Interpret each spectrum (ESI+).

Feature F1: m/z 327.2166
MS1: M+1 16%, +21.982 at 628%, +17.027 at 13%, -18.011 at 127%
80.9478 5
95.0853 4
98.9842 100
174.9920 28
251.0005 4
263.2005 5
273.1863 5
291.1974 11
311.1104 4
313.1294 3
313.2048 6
Ion formula probably C18H31O5+. This ion alone may not settle the call. Some main peaks are unassigned, so the spectrum may be mixed. RT = 13.0 min Collision energy 32.

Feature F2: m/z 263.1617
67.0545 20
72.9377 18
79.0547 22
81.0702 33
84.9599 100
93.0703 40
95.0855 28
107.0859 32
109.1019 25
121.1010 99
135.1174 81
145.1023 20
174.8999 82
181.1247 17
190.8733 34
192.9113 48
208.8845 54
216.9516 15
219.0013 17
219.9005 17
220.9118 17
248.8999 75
Likely inorganic or metal-containing ion. A better scan would help confirm this. The spectrum may be mixed. RT = 13.0 min Collision energy 32.

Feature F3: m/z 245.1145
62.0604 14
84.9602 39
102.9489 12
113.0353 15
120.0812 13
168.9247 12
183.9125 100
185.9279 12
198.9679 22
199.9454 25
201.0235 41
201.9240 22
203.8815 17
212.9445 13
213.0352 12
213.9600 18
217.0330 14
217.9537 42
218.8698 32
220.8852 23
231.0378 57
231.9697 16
Likely inorganic or metal-containing ion. The spectrum may be mixed. RT = 13.0 min Collision energy 32.

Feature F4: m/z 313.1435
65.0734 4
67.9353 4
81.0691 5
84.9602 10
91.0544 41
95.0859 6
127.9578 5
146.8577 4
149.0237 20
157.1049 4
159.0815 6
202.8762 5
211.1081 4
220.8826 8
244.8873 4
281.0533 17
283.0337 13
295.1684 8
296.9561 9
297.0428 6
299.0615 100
Low-mass fragments fit 95.0859 C7H11+, 91.0544 C7H7+. Formula: undetermined. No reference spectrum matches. The spectrum may be mixed. RT = 13.0 min Collision energy 32.

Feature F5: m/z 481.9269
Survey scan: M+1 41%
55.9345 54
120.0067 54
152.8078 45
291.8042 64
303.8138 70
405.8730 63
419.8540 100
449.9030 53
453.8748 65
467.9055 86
Likely inorganic or metal-containing ion. RT = 13.0 min Collision energy 32.

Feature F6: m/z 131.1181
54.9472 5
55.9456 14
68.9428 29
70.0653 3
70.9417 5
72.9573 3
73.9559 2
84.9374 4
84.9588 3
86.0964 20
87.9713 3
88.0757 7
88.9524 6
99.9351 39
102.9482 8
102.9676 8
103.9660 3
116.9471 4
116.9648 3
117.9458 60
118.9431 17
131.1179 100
Likely inorganic or metal-containing ion. The spectrum may be mixed. RT = 13.0 min Collision energy 32.

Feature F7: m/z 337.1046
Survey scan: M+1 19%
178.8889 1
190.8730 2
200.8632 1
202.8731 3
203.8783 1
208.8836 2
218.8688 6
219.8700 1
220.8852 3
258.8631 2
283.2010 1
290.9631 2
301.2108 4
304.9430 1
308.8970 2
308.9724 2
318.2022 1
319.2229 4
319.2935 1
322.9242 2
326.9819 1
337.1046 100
Composition C18H18NaO5+; not identified further. This ion alone may not settle the call. RT = 13.0 min Collision energy 32.

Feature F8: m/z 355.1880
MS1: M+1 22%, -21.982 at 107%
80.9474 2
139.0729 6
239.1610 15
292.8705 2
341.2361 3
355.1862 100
Ion formula probably C20H28NaO4+. RT = 13.0 min Collision energy 32.
Peak formulas, by exact mass: 355.1862 precursor; 239.1610 C12H24NaO3+ (C8H4O lost); 139.0729 C6H12NaO2+

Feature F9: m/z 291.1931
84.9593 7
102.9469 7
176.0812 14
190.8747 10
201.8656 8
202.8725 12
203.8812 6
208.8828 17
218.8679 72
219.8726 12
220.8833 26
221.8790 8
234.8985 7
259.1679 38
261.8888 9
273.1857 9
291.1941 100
Likely inorganic or metal-containing ion. The spectrum may be mixed. RT = 13.0 min Collision energy 32.

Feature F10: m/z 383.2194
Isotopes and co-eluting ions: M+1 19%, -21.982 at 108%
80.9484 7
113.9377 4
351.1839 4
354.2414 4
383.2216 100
Ion formula probably C22H32NaO4+. RT = 13.0 min Collision energy 32.

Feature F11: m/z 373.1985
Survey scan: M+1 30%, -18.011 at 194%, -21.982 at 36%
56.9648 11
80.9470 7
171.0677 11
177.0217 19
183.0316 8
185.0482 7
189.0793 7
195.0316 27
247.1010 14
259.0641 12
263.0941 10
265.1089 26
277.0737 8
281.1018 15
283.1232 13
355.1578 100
Ion formula probably C20H30NaO5+. This ion alone may not settle the call. RT = 13.0 min Collision energy 32.

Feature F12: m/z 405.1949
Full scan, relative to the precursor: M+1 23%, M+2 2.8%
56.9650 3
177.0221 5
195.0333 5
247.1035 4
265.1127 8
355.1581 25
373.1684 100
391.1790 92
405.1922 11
Precursor loses CH4O to 373.1684. Formula candidates: C20H26FN4O4+ (76% of fragment height); C20H29N4O3S+ (75% of fragment height). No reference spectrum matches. RT = 13.0 min Collision energy 32.

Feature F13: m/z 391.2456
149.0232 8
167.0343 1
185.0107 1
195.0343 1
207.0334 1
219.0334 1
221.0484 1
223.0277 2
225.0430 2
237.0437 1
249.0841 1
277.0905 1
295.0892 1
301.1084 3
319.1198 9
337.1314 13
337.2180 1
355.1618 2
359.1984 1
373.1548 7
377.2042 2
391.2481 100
Composition C21H36NaO5+; not identified further. A better scan would help confirm this. The spectrum may be mixed. RT = 13.0 min Collision energy 32.

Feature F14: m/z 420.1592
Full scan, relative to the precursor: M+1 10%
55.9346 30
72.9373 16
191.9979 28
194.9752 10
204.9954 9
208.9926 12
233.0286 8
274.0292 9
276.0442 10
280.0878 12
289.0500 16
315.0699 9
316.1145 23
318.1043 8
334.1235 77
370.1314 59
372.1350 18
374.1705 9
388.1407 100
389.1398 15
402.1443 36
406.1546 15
Probably not a sample metabolite as such: iron adduct ion, FeC18H35NO4Cl+. RT = 13.0 min Collision energy 32.

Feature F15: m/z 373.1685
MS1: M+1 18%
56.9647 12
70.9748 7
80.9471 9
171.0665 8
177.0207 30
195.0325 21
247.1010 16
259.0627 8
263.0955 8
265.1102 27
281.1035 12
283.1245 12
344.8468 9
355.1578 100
Probably not a sample metabolite as such: calcium adduct ion, CaC17H32NO3Cl+. RT = 13.0 min Collision energy 32.

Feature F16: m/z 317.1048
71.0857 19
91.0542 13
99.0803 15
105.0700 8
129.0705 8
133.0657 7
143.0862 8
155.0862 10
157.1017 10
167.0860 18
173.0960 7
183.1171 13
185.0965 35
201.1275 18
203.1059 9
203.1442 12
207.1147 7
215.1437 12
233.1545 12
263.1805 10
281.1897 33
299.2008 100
Low-mass fragments fit 157.1017 C12H13+, 155.0862 C12H11+, 143.0862 C11H11+, 129.0705 C10H9+, 105.0700 C8H9+, 99.0803 C6H11O+, 91.0542 C7H7+, 71.0857 C5H11+. Formula: undetermined. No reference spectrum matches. The spectrum may be mixed. RT = 13.0 min Collision energy 32.

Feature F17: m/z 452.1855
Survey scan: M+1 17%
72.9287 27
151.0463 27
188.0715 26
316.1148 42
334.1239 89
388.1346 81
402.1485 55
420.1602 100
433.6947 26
Probably not a sample metabolite as such: iron adduct ion, FeC17H37N4O4Cl+. A better scan would help confirm this. RT = 13.0 min Collision energy 32.

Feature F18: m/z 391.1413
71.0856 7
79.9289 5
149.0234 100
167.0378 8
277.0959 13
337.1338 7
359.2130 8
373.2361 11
Low-mass fragments fit 71.0856 C5H11+. Formula candidates: C16H24N4NaO4S+ (72% of fragment height). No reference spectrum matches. The spectrum may be mixed. RT = 13.0 min Collision energy 32.

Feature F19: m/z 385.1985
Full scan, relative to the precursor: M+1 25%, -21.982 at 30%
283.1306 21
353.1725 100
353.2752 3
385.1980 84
Ion formula probably C21H30NaO5+. RT = 13.1 min Collision energy 32.
Peak formulas, by exact mass: 385.1980 precursor; 353.1725 C20H26NaO4+ (CH4O lost); 283.1306 C16H20NaO3+ (C5H10O2 lost)
Structure candidates for C21H30O5 [M+Na]+, most likely first: Eurotiumide G, CCCCCC1OC(OC)c2c3c(cc(O)c2C1OC)C=CC(C)(C)O3 (0.15); not listed (0.85)

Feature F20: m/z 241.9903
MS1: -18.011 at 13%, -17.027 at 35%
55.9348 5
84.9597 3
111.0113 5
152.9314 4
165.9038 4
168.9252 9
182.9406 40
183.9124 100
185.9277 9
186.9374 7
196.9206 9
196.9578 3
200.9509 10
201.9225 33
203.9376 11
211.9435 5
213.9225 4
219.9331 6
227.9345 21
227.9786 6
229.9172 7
Likely inorganic or metal-containing ion. RT = 13.1 min Collision energy 32.

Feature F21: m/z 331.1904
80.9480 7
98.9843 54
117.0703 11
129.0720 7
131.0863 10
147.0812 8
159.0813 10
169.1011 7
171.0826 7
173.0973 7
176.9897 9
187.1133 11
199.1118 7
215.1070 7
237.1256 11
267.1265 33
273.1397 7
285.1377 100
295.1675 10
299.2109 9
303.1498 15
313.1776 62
Composition C20H27O4+; not identified further. A better scan would help confirm this. Some main peaks are unassigned, so the spectrum may be mixed. The spectrum may be mixed. RT = 13.1 min Collision energy 32.

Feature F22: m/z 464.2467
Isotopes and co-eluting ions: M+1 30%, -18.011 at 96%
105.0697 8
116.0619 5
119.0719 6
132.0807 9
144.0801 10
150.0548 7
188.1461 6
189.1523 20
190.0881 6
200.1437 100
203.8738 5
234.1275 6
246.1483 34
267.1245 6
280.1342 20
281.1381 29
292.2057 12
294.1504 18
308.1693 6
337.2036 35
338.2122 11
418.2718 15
Low-mass fragments fit 132.0807 C9H10N+, 105.0697 C8H9+. Formula: undetermined. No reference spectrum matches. RT = 13.1 min Collision energy 32.

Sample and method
Organism or sample type: Homo sapiens
Mass spectrometer: Thermo Q Exactive HF-X Orbitrap
Study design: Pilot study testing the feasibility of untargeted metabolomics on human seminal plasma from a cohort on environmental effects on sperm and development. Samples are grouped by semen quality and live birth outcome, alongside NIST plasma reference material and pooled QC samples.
Clinical group: normal semen quality
Material: seminal plasma
Birth outcome: Not-live birth
This injection: seminal quality: NSQ
Title: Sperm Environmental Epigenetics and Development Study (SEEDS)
